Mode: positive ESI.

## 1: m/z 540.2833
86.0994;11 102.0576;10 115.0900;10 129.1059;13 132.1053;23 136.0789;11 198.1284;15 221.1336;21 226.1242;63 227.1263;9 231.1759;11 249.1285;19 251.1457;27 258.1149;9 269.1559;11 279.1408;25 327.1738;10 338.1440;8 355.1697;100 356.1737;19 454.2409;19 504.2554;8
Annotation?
Candidate ion formulas, none certain: C24H46NO10S+ (score 0.11, explains 79%). Eluted at 3.9 min.

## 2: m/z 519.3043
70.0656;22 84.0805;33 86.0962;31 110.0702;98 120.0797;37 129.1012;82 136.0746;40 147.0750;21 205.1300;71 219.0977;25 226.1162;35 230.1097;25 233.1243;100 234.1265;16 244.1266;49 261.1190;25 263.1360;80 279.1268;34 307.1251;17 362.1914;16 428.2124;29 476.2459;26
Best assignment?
Small ions: 86.0962 C5H12N+, 84.0805 C5H10N+, 70.0656 C4H8N+. Possible markers: 86.0962 (leucine or isoleucine immonium), 84.0805 (lysine or pipecolate immonium), 70.0656 (proline immonium). Eluted at 3.7 min.

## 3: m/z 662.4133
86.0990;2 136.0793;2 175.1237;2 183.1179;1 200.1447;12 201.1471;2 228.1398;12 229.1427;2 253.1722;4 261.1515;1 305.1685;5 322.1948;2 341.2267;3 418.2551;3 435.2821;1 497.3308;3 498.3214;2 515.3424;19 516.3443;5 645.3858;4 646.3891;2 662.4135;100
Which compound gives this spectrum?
Mass differences fit NH3 to 645.3858. Candidate ion formulas, none certain: C35H62NNaO7P+ (score 0.10, explains 92%); C39H56N3O6+ (score 0.09, explains 92%). Eluted at 4.0 min.

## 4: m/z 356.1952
70.0665;16[C4H8N+] 84.0822;17[C5H10N+] 86.0972;8[C5H12N+] 110.0720;100[C5H8N3+] 111.0744;6 120.0801;16[C8H10N+] 129.1027;36[C6H13N2O+] 166.0614;18[C7H8N3O2+] 176.1185;26[C10H14N3+] 178.1362;7 181.0981;4[C9H13N2O2+] 198.1138;8[C10H16NO3+] 199.1084;15[C9H15N2O3+] 211.1308;4[C7H19N2O5+] 223.1557;9 234.1239;10[C12H16N3O2+] 235.1200;12[C11H15N4O2+] 251.1515;11[C12H19N4O2+] 263.1395;23[C14H19N2O3+ loss of CH7N3O2] 264.1434;4 291.1462;7[C14H19N4O3+ loss of CH7NO2] 294.1810;16
Which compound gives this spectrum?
Ion formula probably C15H26N5O5+. Eluted at 3.8 min.

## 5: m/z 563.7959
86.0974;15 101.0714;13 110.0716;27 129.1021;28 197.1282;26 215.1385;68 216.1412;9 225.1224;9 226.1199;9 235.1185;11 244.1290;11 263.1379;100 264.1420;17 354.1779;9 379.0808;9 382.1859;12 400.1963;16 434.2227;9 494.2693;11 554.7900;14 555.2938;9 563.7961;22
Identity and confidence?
Small ions: 101.0714 C4H9N2O+, 86.0974 C5H12N+. Possible markers: 86.0974 (leucine or isoleucine immonium). Eluted at 3.6 min.

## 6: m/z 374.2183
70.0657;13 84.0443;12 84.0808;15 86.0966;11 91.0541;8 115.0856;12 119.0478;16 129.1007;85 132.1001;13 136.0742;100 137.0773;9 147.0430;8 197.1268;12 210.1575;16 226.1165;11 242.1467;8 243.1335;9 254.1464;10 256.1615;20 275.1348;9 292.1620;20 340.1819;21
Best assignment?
Small ions: 115.0856 C5H11N2O+, 86.0966 C5H12N+, 84.0808 C5H10N+, 70.0657 C4H8N+. Eluted at 3.7 min.

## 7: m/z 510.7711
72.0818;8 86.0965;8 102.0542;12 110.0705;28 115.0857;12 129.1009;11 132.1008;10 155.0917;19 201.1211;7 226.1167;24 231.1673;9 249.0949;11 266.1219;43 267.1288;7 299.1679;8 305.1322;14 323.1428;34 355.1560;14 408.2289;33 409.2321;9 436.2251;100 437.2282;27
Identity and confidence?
Small ions: 115.0857 C5H11N2O+, 102.0542 C4H8NO2+, 86.0965 C5H12N+, 72.0818 C4H10N+. Eluted at 3.8 min.

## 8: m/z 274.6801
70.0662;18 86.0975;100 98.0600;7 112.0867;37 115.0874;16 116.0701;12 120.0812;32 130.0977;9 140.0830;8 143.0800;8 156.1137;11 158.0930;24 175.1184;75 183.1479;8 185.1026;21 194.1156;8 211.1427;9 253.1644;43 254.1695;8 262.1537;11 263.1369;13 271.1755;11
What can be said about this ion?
Small ions: 70.0662 C4H8N+. Possible markers: 70.0662 (proline immonium). Eluted at 3.8 min.

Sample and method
Source given for the study: food metagenome
Instrument: maXis
Preparation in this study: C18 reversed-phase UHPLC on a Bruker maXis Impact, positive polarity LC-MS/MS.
Setting: food
Material: home made stuffed peppers (cumin, salt, pepper, creamcheese, chedar cheese, mozerella cheese, bacon, jalipino peppers)
Method: maXis Impact C18 RP-UHPLC positive mode
Title: GFOP CMI workshop test data
Accession: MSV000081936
